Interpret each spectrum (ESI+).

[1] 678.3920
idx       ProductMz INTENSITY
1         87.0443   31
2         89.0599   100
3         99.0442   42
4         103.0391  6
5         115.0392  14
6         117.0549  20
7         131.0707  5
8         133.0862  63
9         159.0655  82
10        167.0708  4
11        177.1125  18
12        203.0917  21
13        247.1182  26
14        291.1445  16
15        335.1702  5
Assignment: By mass alone: 159.0655 C7H11O4+, 117.0549 C5H9O3+, 115.0392 C5H7O3+, 103.0391 C4H7O3+, 99.0442 C5H7O2+, 89.0599 C4H9O2+, 87.0443 C4H7O2+. Possible markers: 89.0599 (polyethylene glycol unit). Candidate ion formulas, none certain: C29H60NO16+ (93% of fragment height). Retention 5.3 min.

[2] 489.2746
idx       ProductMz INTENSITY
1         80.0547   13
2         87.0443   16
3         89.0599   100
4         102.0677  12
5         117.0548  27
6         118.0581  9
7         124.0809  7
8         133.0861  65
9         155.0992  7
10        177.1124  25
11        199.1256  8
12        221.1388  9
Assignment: Ion C20H42NO12+, likely [M+NH4]+ of C20H38O12; structure open. The selected precursor is its M+1 isotope peak. (p = 0.84). Retention 5.4 min.

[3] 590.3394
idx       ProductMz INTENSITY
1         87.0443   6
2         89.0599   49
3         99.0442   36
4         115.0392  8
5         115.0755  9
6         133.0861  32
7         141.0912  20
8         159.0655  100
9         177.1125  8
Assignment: Ion C25H52NO14+, likely [M+NH4]+ of C25H48O14; structure open. A better scan would help confirm this. (p = 0.84). Retention 5.5 min.
Annotated peaks: 87.0443 C4H7O2+; 89.0599 C4H9O2+; 99.0442 C5H7O2+; 115.0392 C5H7O3+; 115.0755 C6H11O2+; 141.0912 C8H13O2+; 159.0655 C7H11O4+; 177.1125 C8H17O4+
Structure candidates for C25H48O14 [M+NH4]+, most likely first: COC(=O)CCOCCOCCOCCOCCOCCOCCOCCOCCOCCOCCC(=O)O (0.21); CC(=O)OCCOCCOCCOCCOCCOCCOCCOCCOCCOCCOCCC(=O)O (0.04); COC(=O)CCOCCOCCOCCOCCOCCOCCOCCOCCOCCOCC(=O)OC (0.03); other (0.72)

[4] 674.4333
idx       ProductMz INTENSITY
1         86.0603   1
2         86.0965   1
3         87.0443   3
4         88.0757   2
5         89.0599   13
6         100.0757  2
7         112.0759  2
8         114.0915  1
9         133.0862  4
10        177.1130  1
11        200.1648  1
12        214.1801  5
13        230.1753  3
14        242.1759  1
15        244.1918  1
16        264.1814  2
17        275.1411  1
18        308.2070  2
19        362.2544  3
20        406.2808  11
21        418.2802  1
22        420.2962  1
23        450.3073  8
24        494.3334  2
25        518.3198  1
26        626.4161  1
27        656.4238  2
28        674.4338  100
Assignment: Neutral losses: H2O to 656.4238. Candidate ion formulas, none certain: C31H64NO14+ (100% of fragment height). If C31H64NO14+: fragment formulas: 656.4238 C31H62NO13+, 494.3334 C24H48NO9+, 450.3073 C22H44NO8+, 420.2962 C21H42NO7+, 406.2808 C20H40NO7+, 362.2544 C18H36NO6+, 308.2070 C14H30NO6+, 264.1814 C12H26NO5+, 244.1918 C13H26NO3+, 242.1759 C13H24NO3+, 230.1753 C12H24NO3+, 214.1801 C12H24NO2+, 200.1648 C11H22NO2+, 177.1130 C8H17O4+, 114.0915 C6H12NO+, 112.0759 C6H10NO+, 100.0757 C5H10NO+, 89.0599 C4H9O2+, 88.0757 C4H10NO+, 87.0443 C4H7O2+, 86.0965 C5H12N+, 86.0603 C4H8NO+. Retention 5.4 min.

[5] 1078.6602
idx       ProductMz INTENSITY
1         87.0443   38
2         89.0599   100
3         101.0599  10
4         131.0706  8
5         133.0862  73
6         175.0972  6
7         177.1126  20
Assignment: Best ion formula, uncertain: C47H100NO25+. (p = 0.61). Retention 5.4 min.
Annotated peaks: 87.0443 C4H7O2+; 89.0599 C4H9O2+; 101.0599 C5H9O2+; 131.0706 C6H11O3+; 175.0972 C8H15O4+; 177.1126 C8H17O4+
Structure candidates for C47H96O25 [M+NH4]+, most likely first: OCCOCCOCCOCCOCCOCCOCCOCCOCCOCCOCCOCCOCCOCCOCCOCCOCCOCCOCCOCCOCCOCCOCC(O)CO (in silico) (0.07); COC(O)COCCOCCOCCOCCOCCOCCOCCOCCOCCOCCOCCOCCOCCOCCOCCOCCOCCOCCOCCOCCOCCOCCO (0.05); other (0.88)

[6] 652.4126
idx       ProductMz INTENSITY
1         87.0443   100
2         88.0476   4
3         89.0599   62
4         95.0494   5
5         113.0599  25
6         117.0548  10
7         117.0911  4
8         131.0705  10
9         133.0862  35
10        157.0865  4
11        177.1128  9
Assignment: [M+NH4]+ of C28H58O15; best candidate, uncertain: HO-PEG14-OH, OCCOCCOCCOCCOCCOCCOCCOCCOCCOCCOCCOCCOCCOCCO. (p = 0.69). Retention 5.3 min.
Annotated peaks: 87.0443 C4H7O2+; 89.0599 C4H9O2+; 95.0494 C6H7O+; 113.0599 C6H9O2+; 117.0548 C5H9O3+; 117.0911 C6H13O2+; 131.0705 C6H11O3+; 157.0865 C8H13O3+; 177.1128 C8H17O4+
Structure candidates for C28H58O15 [M+NH4]+, most likely first: HO-PEG14-OH, OCCOCCOCCOCCOCCOCCOCCOCCOCCOCCOCCOCCOCCOCCO (0.69); other (0.31)

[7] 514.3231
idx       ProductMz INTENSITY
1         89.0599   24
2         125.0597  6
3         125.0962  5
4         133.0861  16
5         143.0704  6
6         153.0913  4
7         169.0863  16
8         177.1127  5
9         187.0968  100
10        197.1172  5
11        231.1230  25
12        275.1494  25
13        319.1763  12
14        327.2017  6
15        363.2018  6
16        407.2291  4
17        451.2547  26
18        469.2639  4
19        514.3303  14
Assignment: Ion C23H48NO11+, likely [M+NH4]+ of C23H44O11; structure open. (p = 0.88). Retention 5.4 min.
Annotated peaks: 89.0599 C4H9O2+; 125.0597 C7H9O2+; 125.0962 C8H13O+; 143.0704 C7H11O3+; 153.0913 C9H13O2+; 169.0863 C9H13O3+; 177.1127 C8H17O4+; 187.0968 C9H15O4+; 197.1172 C11H17O3+; 231.1230 C11H19O5+; 275.1494 C13H23O6+; 327.2017 C14H31O8+; 451.2547 C21H39O10+ (loss of C2H9NO)

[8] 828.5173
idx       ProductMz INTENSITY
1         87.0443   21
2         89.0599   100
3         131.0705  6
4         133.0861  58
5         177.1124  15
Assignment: Likely OCCOCCOCCOCCOCCOCCOCCOCCOCCOCCOCCOCCOCCOCCOCCOCCOCCOCCO (C36H74O19, [M+NH4]+). Likely class: Organooxygen compounds. (p = 0.70). Retention 5.2 min.
Annotated peaks: 87.0443 C4H7O2+; 89.0599 C4H9O2+; 131.0705 C6H11O3+; 177.1124 C8H17O4+
Structure candidates for C36H74O19 [M+NH4]+, most likely first: OCCOCCOCCOCCOCCOCCOCCOCCOCCOCCOCCOCCOCCOCCOCCOCCOCCOCCO (0.70); other (0.30)

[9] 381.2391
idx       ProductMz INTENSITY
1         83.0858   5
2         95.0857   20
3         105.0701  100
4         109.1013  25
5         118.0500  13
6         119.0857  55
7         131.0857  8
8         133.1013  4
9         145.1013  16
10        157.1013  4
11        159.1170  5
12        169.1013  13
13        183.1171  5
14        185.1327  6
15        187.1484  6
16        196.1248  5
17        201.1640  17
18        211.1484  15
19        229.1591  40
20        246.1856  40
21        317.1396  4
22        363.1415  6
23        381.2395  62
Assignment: Candidate ion formulas, none certain: C20H33N2O5+ (92% of fragment height). The first would be C20H32N2O5 as [M+H]+. If C20H33N2O5+: main product ions: 246.1856 C16H24NO+, 229.1591 C16H21O+, 201.1640 C15H21+, 187.1484 C14H19+, 185.1327 C14H17+, 183.1171 C14H15+, 169.1013 C13H13+, 159.1170 C12H15+, 157.1013 C12H13+, 145.1013 C11H13+, 131.0857 C10H11+, 119.0857 C9H11+, 118.0500 C4H8NO3+, 109.1013 C8H13+, 105.0701 C8H9+, 95.0857 C7H11+, 83.0858 C6H11+. Retention 5.3 min.

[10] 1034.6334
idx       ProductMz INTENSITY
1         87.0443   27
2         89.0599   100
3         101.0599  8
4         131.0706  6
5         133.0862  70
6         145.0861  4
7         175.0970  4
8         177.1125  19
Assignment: [M+NH4]+ of C45H92O24; best candidate, uncertain: OCCOCCOCCOCCOCCOCCOCCOCC(COCCOCCOCCOCCOCCOCCOCCO)OCCOCCOCCOCCOCCOCCOCCO. (p = 0.50). Retention 5.3 min.
Annotated peaks: 87.0443 C4H7O2+; 89.0599 C4H9O2+; 101.0599 C5H9O2+; 131.0706 C6H11O3+; 145.0861 C7H13O3+; 175.0970 C8H15O4+; 177.1125 C8H17O4+
Structure candidates for C45H92O24 [M+NH4]+, most likely first: OCCOCCOCCOCCOCCOCCOCCOCC(COCCOCCOCCOCCOCCOCCOCCO)OCCOCCOCCOCCOCCOCCOCCO (0.50); other (0.50)

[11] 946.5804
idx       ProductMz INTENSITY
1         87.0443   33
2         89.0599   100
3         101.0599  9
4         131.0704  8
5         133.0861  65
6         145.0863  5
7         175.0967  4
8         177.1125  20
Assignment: Ion C41H88NO22+, likely [M+NH4]+ of C41H84O22; structure open. (p = 0.74). Retention 5.2 min.
Annotated peaks: 87.0443 C4H7O2+; 89.0599 C4H9O2+; 101.0599 C5H9O2+; 131.0704 C6H11O3+; 145.0863 C7H13O3+; 175.0967 C8H15O4+; 177.1125 C8H17O4+

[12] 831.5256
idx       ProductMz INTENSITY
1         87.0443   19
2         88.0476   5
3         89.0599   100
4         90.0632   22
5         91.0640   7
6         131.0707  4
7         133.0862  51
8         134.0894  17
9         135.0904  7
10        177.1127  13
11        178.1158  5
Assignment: By mass alone: 89.0599 C4H9O2+, 87.0443 C4H7O2+. Possible markers: 89.0599 (polyethylene glycol unit). Retention 5.2 min.

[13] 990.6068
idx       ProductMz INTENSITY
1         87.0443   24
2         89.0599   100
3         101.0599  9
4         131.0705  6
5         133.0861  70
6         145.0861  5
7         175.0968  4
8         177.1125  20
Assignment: By mass alone: 145.0861 C7H13O3+, 131.0705 C6H11O3+, 101.0599 C5H9O2+, 89.0599 C4H9O2+, 87.0443 C4H7O2+. Possible markers: 89.0599 (polyethylene glycol unit). Retention 5.2 min.

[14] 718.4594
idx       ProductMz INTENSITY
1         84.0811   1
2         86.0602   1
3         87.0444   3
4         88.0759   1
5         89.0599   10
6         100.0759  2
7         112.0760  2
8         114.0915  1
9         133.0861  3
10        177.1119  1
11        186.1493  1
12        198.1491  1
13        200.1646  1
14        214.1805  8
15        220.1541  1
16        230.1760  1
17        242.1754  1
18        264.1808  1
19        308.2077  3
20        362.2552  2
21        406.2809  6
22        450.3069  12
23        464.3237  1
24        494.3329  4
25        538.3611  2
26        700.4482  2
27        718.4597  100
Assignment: Best ion formula, uncertain: C33H68NO15+. This spectrum alone may not be enough to confirm it. (p = 0.61). Retention 5.4 min.
Annotated peaks: 87.0444 C4H7O2+; 89.0599 C4H9O2+; 177.1119 C8H17O4+; 186.1493 C10H20NO2+; 198.1491 C11H20NO2+; 200.1646 C11H22NO2+; 214.1805 C12H24NO2+; 220.1541 C10H22NO4+; 230.1760 C12H24NO3+; 242.1754 C13H24NO3+; 264.1808 C12H26NO5+; 308.2077 C14H30NO6+; 362.2552 C18H36NO6+; 406.2809 C20H40NO7+; 450.3069 C22H44NO8+; 464.3237 C23H46NO8+; 494.3329 C24H48NO9+; 538.3611 C26H52NO10+; 700.4482 C33H66NO14+ (loss of H2O); 718.4597 C33H68NO15+ precursor

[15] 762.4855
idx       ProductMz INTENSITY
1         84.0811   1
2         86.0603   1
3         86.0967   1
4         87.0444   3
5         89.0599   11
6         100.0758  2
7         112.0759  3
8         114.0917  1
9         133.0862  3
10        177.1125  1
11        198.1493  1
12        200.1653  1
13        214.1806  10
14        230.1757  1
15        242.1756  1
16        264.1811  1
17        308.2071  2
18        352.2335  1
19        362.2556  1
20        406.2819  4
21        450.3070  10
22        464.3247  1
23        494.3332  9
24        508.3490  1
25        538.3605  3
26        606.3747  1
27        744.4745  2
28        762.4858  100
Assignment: Neutral losses: H2O to 744.4745. By mass alone: 114.0917 C6H12NO+, 112.0759 C6H10NO+, 100.0758 C5H10NO+, 89.0599 C4H9O2+, 87.0444 C4H7O2+, 86.0967 C5H12N+, 86.0603 C4H8NO+, 84.0811 C5H10N+. Possible markers: 89.0599 (polyethylene glycol unit). Retention 5.5 min.

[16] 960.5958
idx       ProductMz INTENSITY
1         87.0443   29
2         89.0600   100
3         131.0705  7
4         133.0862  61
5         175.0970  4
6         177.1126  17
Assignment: Likely OCCOCCOCCOCCOCCOCCOCCOCCOCCOCCOCCOCCOCCOCCOCCOCCOCCOCCOCCOCCOCCO (C42H86O22, [M+NH4]+). Likely class: Organooxygen compounds. (p = 0.77). Retention 5.5 min.
Annotated peaks: 87.0443 C4H7O2+; 89.0600 C4H9O2+; 131.0705 C6H11O3+; 175.0970 C8H15O4+; 177.1126 C8H17O4+
Structure candidates for C42H86O22 [M+NH4]+, most likely first: OCCOCCOCCOCCOCCOCCOCCOCCOCCOCCOCCOCCOCCOCCOCCOCCOCCOCCOCCOCCOCCO (0.77); other (0.23)

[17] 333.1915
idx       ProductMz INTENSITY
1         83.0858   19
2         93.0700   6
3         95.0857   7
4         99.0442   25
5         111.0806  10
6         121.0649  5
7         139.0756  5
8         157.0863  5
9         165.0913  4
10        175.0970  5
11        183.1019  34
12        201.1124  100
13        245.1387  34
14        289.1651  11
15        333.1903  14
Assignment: Ion C16H29O7+, likely [M+H]+ of C16H28O7; structure open. (p = 0.80). Retention 5.5 min.
Annotated peaks: 83.0858 C6H11+; 93.0700 C7H9+; 95.0857 C7H11+; 99.0442 C5H7O2+; 111.0806 C7H11O+; 121.0649 C8H9O+; 139.0756 C8H11O2+; 157.0863 C8H13O3+; 165.0913 C10H13O2+; 175.0970 C8H15O4+; 183.1019 C10H15O3+; 201.1124 C10H17O4+; 245.1387 C12H21O5+ (loss of C4H8O2); 289.1651 C14H25O6+ (loss of C2H4O); 333.1903 C16H29O7+ precursor
Structure candidates for C16H28O7 [M+H]+, most likely first: O=C1CCCCCCC(=O)OCCOCCOCCOCCO1 (in silico) (0.19); other (0.81)

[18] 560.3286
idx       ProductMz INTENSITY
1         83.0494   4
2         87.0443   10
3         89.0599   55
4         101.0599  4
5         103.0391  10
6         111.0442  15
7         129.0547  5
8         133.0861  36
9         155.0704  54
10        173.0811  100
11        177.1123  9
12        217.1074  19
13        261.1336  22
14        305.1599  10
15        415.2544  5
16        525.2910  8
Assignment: Tentatively O=C(O)CCCCC(=O)OCCOCCOCCOCCOCCOCCOCCOCCOCCO or a related isomer (C24H46O13, [M+NH4]+). (p = 0.51). Retention 5.2 min.
Annotated peaks: 83.0494 C5H7O+; 87.0443 C4H7O2+; 89.0599 C4H9O2+; 101.0599 C5H9O2+; 103.0391 C4H7O3+; 111.0442 C6H7O2+; 129.0547 C6H9O3+; 155.0704 C8H11O3+; 173.0811 C8H13O4+; 177.1123 C8H17O4+; 217.1074 C10H17O5+; 261.1336 C12H21O6+; 305.1599 C14H25O7+; 415.2544 C18H39O10+; 525.2910 C24H45O12+ (loss of H2O + NH3)
Structure candidates for C24H46O13 [M+NH4]+, most likely first: O=C(O)CCCCC(=O)OCCOCCOCCOCCOCCOCCOCCOCCOCCO (0.41); other (0.59)

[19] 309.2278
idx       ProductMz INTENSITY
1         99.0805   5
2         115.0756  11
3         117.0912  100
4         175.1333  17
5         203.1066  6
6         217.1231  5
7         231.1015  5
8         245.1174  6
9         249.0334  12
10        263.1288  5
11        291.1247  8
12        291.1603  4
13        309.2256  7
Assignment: Ion C15H33O6+, likely [M+H]+ of C15H32O6; structure open. A better scan would help confirm this. (p = 0.92). Retention 5.4 min.
Annotated peaks: 99.0805 C6H11O+; 115.0756 C6H11O2+; 117.0912 C6H13O2+; 175.1333 C9H19O3+; 309.2256 C15H33O6+ precursor
Structure candidates for C15H32O6 [M+H]+, most likely first: 1-[2,2-bis(2-hydroxypropoxymethyl)butoxy]propan-2-ol, CCC(COCC(C)O)(COCC(C)O)COCC(C)O (0.07); 3-[2,2-bis(3-hydroxypropoxymethyl)butoxy]propan-1-ol, CCC(COCCCO)(COCCCO)COCCCO (0.06); other (0.87)

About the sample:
Source given for the study: environmental samples
Acquired on: Q Exactive
This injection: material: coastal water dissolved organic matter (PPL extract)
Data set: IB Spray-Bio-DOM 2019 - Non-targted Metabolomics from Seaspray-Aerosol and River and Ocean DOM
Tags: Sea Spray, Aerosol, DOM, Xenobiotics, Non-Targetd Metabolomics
